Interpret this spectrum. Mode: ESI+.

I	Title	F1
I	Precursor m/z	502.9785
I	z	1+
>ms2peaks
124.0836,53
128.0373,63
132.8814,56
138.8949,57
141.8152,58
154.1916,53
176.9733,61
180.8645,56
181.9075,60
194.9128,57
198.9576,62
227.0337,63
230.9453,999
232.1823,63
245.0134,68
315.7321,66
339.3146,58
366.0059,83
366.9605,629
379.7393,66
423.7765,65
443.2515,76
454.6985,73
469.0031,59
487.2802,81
Reads as inorganic or metal-containing ion.

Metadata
Species: Bathymodiolus puteoserpentis
Method: AP-MALDI imaging, DHB matrix, positive mode
Data set: MetaboLights MTBLS805 - GNPS Spatial metabolomics of in situ, host-microbe interactions (On-tissue MALDI imaging MS/MS assay)
